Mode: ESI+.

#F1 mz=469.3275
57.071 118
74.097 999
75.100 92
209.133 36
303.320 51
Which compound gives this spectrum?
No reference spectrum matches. Candidate ion formulas, none certain: C25H45N2O6+ 0.42. Small ions: 74.097 C4H12N+. Observed at 7.6 min.

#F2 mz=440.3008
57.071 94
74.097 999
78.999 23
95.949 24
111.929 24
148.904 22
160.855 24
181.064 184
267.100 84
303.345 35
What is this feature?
Best ion formula, uncertain: C24H42NO6+. (p = 0.52). Observed at 7.9 min.
Peak formulas, by exact mass: 57.071 C4H9+ | 74.097 C4H12N+

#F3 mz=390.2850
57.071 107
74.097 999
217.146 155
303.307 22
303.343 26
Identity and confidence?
Best ion formula, uncertain: C20H40NO6+. (p = 0.84). Observed at 8.0 min.
Peak formulas, by exact mass: 57.071 C4H9+ | 74.097 C4H12N+

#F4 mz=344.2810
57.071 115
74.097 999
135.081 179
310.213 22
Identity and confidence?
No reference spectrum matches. Formula: undetermined. Small ions: 135.081 C9H11O+, 74.097 C4H12N+. Observed at 7.3 min.

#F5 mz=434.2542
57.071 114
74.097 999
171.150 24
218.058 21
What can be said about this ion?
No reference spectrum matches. Candidate ion formulas, none certain: C24H36NO6+ 0.49. Small ions: 74.097 C4H12N+. Observed at 7.9 min.

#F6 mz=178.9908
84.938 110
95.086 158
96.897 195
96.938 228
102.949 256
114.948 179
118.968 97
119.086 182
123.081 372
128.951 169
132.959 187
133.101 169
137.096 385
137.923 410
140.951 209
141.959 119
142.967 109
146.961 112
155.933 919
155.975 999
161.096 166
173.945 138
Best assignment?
Likely inorganic or metal-containing ion. (p = 0.80). Observed at 8.7 min.

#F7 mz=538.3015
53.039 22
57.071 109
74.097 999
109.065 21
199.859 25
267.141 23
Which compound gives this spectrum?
Best ion formula, uncertain: C28H44NO9+. (p = 0.57). Observed at 7.6 min.
Peak formulas, by exact mass: 57.071 C4H9+ | 74.097 C4H12N+

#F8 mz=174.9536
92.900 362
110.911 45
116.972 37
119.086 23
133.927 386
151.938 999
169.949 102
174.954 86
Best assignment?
Likely inorganic or metal-containing ion. (p = 0.80). Observed at 8.3 min.

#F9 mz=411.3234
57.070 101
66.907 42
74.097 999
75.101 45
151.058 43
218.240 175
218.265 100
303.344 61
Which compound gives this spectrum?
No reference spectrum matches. Formula: undetermined. Small ions: 74.097 C4H12N+, 57.070 C4H9+. Observed at 8.2 min.

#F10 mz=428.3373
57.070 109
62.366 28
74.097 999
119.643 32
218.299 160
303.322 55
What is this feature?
Best ion formula, uncertain: C24H46NO5+. (p = 0.83). Observed at 8.0 min.
Peak formulas, by exact mass: 57.070 C4H9+ | 74.097 C4H12N+

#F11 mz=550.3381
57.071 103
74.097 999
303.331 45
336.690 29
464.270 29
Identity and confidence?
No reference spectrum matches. Candidate ion formulas, none certain: C30H48NO8+ 0.27. Small ions: 74.097 C4H12N+. Observed at 8.0 min.

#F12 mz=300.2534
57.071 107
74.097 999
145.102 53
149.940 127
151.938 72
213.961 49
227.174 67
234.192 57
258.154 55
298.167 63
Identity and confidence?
Ion formula C17H34NO3+; adduct and structure open. A better scan would help confirm this. (p = 0.96). Observed at 7.5 min.
Peak formulas, by exact mass: 57.071 C4H9+ | 74.097 C4H12N+ | 145.102 C11H13+

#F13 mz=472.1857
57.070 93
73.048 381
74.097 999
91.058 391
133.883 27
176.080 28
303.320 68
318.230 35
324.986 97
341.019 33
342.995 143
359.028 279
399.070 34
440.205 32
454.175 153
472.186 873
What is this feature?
Likely metal adduct ion. (p = 0.95). Observed at 8.3 min.

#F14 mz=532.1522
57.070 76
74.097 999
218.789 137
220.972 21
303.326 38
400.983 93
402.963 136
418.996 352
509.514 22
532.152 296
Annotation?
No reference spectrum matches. Formula: undetermined. Small ions: 74.097 C4H12N+, 57.070 C4H9+. Observed at 7.6 min.

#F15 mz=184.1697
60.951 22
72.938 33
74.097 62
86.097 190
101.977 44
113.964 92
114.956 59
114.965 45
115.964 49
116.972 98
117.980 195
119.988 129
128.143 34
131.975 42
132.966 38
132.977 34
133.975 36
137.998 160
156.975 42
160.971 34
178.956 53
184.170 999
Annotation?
Best ion formula, uncertain: C11H22NO+. This ion alone may not settle the call. Observed at 7.8 min.

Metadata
Source given for the study: environmental samples
MS platform: Q Exactive
This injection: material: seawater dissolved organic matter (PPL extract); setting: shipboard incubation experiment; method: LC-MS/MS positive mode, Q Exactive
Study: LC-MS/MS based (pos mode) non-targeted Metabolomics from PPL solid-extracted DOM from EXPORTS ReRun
Tags: dom, EXPORTS, Marine Metabolomics
MassIVE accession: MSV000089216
